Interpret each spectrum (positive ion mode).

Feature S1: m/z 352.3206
strong (>30%): 81.0705 [C6H9+] 95.0860 [C7H11+] 109.1015 [C8H13+] 123.1170 [C9H15+] 335.2942 [C22H39O2+]
medium (5-30%): 79.0548 [C6H7+] 83.0861 [C6H11+] 91.0547 [C7H7+] 93.0704 [C7H9+] 97.0653 [C6H9O+] 97.1016 [C7H13+] 105.0703 [C8H9+] 107.0858 [C8H11+] 111.1171 [C8H15+] 119.0858 [C9H11+] 121.1013 [C9H13+] 133.1012 [C10H13+] 135.1169 [C10H15+] 137.1324 [C10H17+] 141.1273 [C9H17O+] 142.1591 145.1011 [C11H13+] 147.1169 [C11H15+] 149.1324 [C11H17+] 151.1481 [C11H19+] 161.1324 [C12H17+] 173.1324 [C13H17+] 187.1483 [C14H19+] 195.1743 [C13H23O+] 299.2731 [C22H35+] 307.2995 [C21H39O+] 317.2837 [C22H37O+] 352.3211 [C22H42NO2+ (precursor)]
weak (<5%): 131.0858 [C10H11+] 163.1481 [C12H19+] 179.1431 [C12H19O+]
Interpretation: Tentatively the lipid FA 22:3 (C22H38O2, [M+NH4]+). RT 657 s.

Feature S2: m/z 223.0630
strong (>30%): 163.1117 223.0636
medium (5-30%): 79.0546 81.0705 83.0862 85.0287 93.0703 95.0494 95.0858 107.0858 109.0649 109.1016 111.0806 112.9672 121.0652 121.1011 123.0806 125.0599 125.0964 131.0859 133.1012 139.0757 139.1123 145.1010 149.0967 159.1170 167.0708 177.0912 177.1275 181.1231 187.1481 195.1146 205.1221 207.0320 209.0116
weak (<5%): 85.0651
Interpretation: Fragments with one fitting formula: 131.0859 C10H11+, 125.0964 C8H13O+, 121.0652 C8H9O+, 111.0806 C7H11O+, 109.0649 C7H9O+, 107.0858 C8H11+, 95.0858 C7H11+, 95.0494 C6H7O+, 93.0703 C7H9+, 85.0651 C5H9O+, 85.0287 C4H5O2+, 83.0862 C6H11+, 81.0705 C6H9+, 79.0546 C6H7+. Formula: undetermined. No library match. RT 666 s.

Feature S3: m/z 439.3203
strong (>30%): 353.2474 [C24H33O2+] 439.3212 [C29H43O3+ (precursor)]
medium (5-30%): 81.0705 [C6H9+] 89.0602 90.0634 93.0704 [C7H9+] 95.0860 [C7H11+] 107.0859 [C8H11+] 109.1015 [C8H13+] 119.0859 [C9H11+] 121.1013 [C9H13+] 123.1166 [C9H15+] 133.0861 133.1011 [C10H13+] 134.0891 149.1326 [C11H17+] 195.1382 [C12H19O2+] 228.2041 239.1482 240.1520 297.1851 [C20H25O2+] 327.1964 [C21H27O3+]
weak (<5%): 83.0860 [C6H11+] 111.0807 [C7H11O+] 125.0963 [C8H13O+] 139.0756 145.1015 [C11H13+] 147.1167 [C11H15+] 153.0905 [C9H13O2+] 159.1169 [C12H15+] 213.1281 [C15H17O+] 227.2011 [C14H27O2+] 326.1865 382.9474 421.2676 422.3562
Interpretation: Ion formula probably C29H43O3+. RT 666 s.

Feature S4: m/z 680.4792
strong (>30%): 383.1404 [C22H24O4P+] 439.2031 [C26H32O4P+] 495.2657 [C30H40O4P+] 551.3285 [C34H48O4P+] 607.3912 [C38H56O4P+]
medium (5-30%): 89.0602 133.0860 215.1275 227.2006 255.2317 327.0776 663.4530 [C42H64O4P+]
weak (<5%): 81.0704 95.0859 101.0600 107.0858 147.1169 199.1330 313.2733
Interpretation: [M+NH4]+ of C42H63O4P, probably Tris(2,4-di-tert-butylphenyl)phosphate, CC(C)(C)c1ccc(OP(=O)(Oc2ccc(C(C)(C)C)cc2C(C)(C)C)Oc2ccc(C(C)(C)C)cc2C(C)(C)C)c(C(C)(C)C)c1. Class: Organic phosphoric acids and derivatives. RT 668 s.
Structure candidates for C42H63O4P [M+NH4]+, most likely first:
Tris(2,4-di-tert-butylphenyl)phosphate, CC(C)(C)c1ccc(OP(=O)(Oc2ccc(C(C)(C)C)cc2C(C)(C)C)Oc2ccc(C(C)(C)C)cc2C(C)(C)C)c(C(C)(C)C)c1 (81%)
not listed (19%)

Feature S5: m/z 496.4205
strong (>30%): 89.0602 133.0860
medium (5-30%): 85.1017 [C6H13+] 177.1121 239.1487 [C10H23O6+] 283.1749 [C12H27O7+] 479.3943 [C26H55O7+]
weak (<5%): 81.0704 83.0861 87.0445 97.1017 [C7H13+] 109.1014 111.1171 117.0913 195.1225 285.2785
Interpretation: [M+NH4]+ of C26H54O7; a weak lead is 3,6,9,12,15,18-Hexaoxadotriacontan-1-ol, CCCCCCCCCCCCCCOCCOCCOCCOCCOCCOCCO or something close to it. Class: Organooxygen compounds. RT 673 s.
Structure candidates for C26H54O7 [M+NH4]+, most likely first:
3,6,9,12,15,18-Hexaoxadotriacontan-1-ol, CCCCCCCCCCCCCCOCCOCCOCCOCCOCCOCCO (59%)
not listed (41%)

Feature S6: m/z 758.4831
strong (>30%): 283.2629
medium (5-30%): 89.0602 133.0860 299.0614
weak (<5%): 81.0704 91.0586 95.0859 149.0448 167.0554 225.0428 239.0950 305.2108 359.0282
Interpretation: Fragments with one fitting formula: 133.0860 C6H13O3+, 89.0602 C4H9O2+. Formula: undetermined. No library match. RT 675 s.

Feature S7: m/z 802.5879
strong (>30%): 283.2630 [C18H35O2+]
medium (5-30%): 89.0602 [C4H9O2+] 133.0860 [C6H13O3+]
weak (<5%): 87.0446 177.1120
Interpretation: Likely CCCCCCCCCCCCCCCC(=O)OCCOCCOCCOCCOCCOCCOCCOCCOCCOCCOCCOCCO or a close isomer (C40H80O14, [M+NH4]+). RT 675 s.
Structure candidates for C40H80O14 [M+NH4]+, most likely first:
CCCCCCCCCCCCCCCC(=O)OCCOCCOCCOCCOCCOCCOCCOCCOCCOCCOCCOCCO (72%)
not listed (28%)

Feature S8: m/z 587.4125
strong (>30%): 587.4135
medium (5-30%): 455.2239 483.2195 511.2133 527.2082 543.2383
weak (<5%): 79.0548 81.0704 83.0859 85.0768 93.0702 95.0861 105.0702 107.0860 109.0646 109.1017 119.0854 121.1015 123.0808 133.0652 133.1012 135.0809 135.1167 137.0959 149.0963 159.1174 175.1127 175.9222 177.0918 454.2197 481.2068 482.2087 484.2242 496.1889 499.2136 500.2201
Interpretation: Fragments with one fitting formula: 159.1174 C12H15+, 149.0963 C10H13O+, 137.0959 C9H13O+, 135.1167 C10H15+, 135.0809 C9H11O+, 133.1012 C10H13+, 123.0808 C8H11O+, 121.1015 C9H13+, 119.0854 C9H11+, 109.1017 C8H13+, 109.0646 C7H9O+, 107.0860 C8H11+, 105.0702 C8H9+, 95.0861 C7H11+, 93.0702 C7H9+, 83.0859 C6H11+, 81.0704 C6H9+, 79.0548 C6H7+. Formula: undetermined. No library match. RT 681 s.

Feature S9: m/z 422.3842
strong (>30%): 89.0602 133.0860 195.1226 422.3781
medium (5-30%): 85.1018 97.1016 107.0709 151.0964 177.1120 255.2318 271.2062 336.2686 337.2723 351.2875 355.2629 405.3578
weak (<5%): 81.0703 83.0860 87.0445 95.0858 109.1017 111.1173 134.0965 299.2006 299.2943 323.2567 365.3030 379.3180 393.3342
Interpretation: Mass differences fit NH3 to 405.3578. Fragments with one fitting formula: 133.0860 C6H13O3+, 107.0709 C4H11O3+, 97.1016 C7H13+, 89.0602 C4H9O2+, 85.1018 C6H13+. Formula: undetermined. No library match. RT 689 s.

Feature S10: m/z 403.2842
strong (>30%): 159.0803 [C11H11O+] 245.1536 [C16H21O2+] 247.1316 301.2160 [C20H29O2+] 303.1951
medium (5-30%): 81.0703 [C6H9+] 109.1013 [C8H13+] 147.0802 [C10H11O+] 191.0699 [C11H11O3+] 203.1434 [C14H19O+] 215.1436 [C15H19O+] 271.2062 [C19H27O+] 327.2678
weak (<5%): 83.0861 91.0547 [C7H7+] 93.0698 95.0858 105.0703 107.0855 [C8H11+] 119.0858 [C9H11+] 121.1014 123.1173 131.0857 145.1021 147.1166 151.1114 159.1172 161.1331 181.1017 187.1115 243.1743 245.1794 314.8346 314.8671 378.4110
Interpretation: Ion formula probably C25H39O4+. RT 697 s.

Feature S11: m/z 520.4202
strong (>30%): 171.1379 [C10H19O2+] 227.2005 [C14H27O2+] 520.4213 [C28H58NO7+ (precursor)]
medium (5-30%): 309.2776
weak (<5%): 81.0706 [C6H9+] 83.0860 [C6H11+] 87.0447 89.0602 93.0704 95.0861 [C7H11+] 97.1016 [C7H13+] 101.0604 104.1074 107.0857 [C8H11+] 109.0643 109.1016 [C8H13+] 111.1169 119.0858 123.1175 127.1108 133.0861 133.1011 163.1114 175.1122 199.1697 [C12H23O2+] 297.1481 300.0620 353.2095 439.3440 [C26H47O5+] 451.1758 479.1890
Interpretation: [M+NH4]+ of C28H54O7; a weak lead is CCCCCCCCCCCC(=O)OCCOCCOCCOCCOC(=O)CCCCCCC or something close to it. RT 698 s.
Structure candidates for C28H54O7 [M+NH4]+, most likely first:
CCCCCCCCCCCC(=O)OCCOCCOCCOCCOC(=O)CCCCCCC (34%)
CCCCCCCCCCCC(=O)OCCOCCOCCOCCOC(=O)C(CC)CCCC (24%)
not listed (42%)

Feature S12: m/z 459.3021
strong (>30%): 235.0517 [C12H12O3P+] 291.1143 [C16H20O3P+] 347.1770 [C20H28O3P+]
medium (5-30%): 403.2401 [C24H36O3P+]
weak (<5%): 95.0495 147.1166
Interpretation: Ion formula probably C28H44O3P+. Class: Benzene and substituted derivatives. RT 701 s.
Structure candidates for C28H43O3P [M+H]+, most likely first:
bis(2,4-ditert-butylphenyl) hydrogen phosphite, CC(C)(C)c1ccc(OP(O)Oc2ccc(C(C)(C)C)cc2C(C)(C)C)c(C(C)(C)C)c1 (45%)
not listed (55%)

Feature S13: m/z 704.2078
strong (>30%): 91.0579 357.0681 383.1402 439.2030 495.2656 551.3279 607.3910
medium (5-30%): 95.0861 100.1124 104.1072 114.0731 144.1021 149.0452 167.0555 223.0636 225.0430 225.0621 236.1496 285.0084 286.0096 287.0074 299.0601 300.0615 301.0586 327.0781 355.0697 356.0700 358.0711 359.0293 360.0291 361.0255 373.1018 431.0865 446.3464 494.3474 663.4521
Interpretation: Fragments with one fitting formula: 149.0452 C5H9O5+, 144.1021 C7H14NO2+, 104.1072 C5H14NO+, 100.1124 C6H14N+, 95.0861 C7H11+. Formula: undetermined. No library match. RT 722 s.

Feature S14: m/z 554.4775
strong (>30%): 76.0399 [C2H6NO2+] 91.0579 312.2531 [C18H34NO3+] 357.0675
medium (5-30%): 81.0705 [C6H9+] 83.0861 [C6H11+] 90.0554 [C3H8NO2+] 93.0702 [C7H9+] 95.0860 [C7H11+] 97.1018 [C7H13+] 107.0859 [C8H11+] 109.1015 [C8H13+] 114.0736 121.1012 [C9H13+] 123.1169 [C9H15+] 135.1168 [C10H15+] 137.1325 [C10H17+] 149.1325 [C11H17+] 219.2108 [C16H27+] 223.0630 225.0428 225.0625 237.2212 [C16H29O+] 239.0941 255.2319 [C16H31O2+] 285.0078 287.0074 299.0608 300.0610 301.0594 330.2635 355.0699 356.0706 361.0262 373.1010 375.0787
Interpretation: [M+H]+ of C33H63NO5; a weak lead is CC(C)CCCCCCCCCCCC(=O)OC(CCCCCCCCCCC(C)C)CC(=O)NCC(=O)O or something close to it. Class: Carboxylic acids and derivatives. RT 726 s.
Structure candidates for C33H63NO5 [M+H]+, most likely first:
Topostin B-553, CCCCCCCCCCCCCC(CC(=O)NCC(=O)O)OC(=O)CCCCCCCCCCCC(C)C (10%)
CC(C)CCCCCCCCCCCC(=O)OC(CCCCCCCCCCC(C)C)CC(=O)NCC(=O)O (5%)
not listed (85%)

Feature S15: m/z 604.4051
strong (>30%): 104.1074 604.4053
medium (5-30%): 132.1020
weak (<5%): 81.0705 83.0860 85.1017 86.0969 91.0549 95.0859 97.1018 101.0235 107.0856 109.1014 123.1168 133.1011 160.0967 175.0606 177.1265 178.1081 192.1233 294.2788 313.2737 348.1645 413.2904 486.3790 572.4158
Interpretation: Tentative formulas, best first: C31H58NO10+ (97% of fragment height). Assuming C31H58NO10+: assigned ions: 486.3790 C27H52NO6+, 413.2904 C23H41O6+, 313.2737 C19H37O3+, 192.1233 C8H18NO4+, 109.1014 C8H13+, 101.0235 C4H5O3+, 95.0859 C7H11+, 85.1017 C6H13+, 83.0860 C6H11+, 81.0705 C6H9+. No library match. RT 740 s.

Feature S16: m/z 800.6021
strong (>30%): 104.1074 [C5H14NO+] 800.6036 [C48H82NO8+ (precursor)]
medium (5-30%): 86.0970 [C5H12N+] 132.1019 [C6H14NO2+]
weak (<5%): 81.0705 178.1082 184.0739
Interpretation: Ion formula probably C48H82NO8+. RT 749 s.

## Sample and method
Source given for the study: environmental samples
Acquired on: Q Exactive
Preparation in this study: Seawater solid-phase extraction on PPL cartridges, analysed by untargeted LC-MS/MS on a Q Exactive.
Material: coastal sea water DOM
Extract: PPL solid-phase extraction
Title: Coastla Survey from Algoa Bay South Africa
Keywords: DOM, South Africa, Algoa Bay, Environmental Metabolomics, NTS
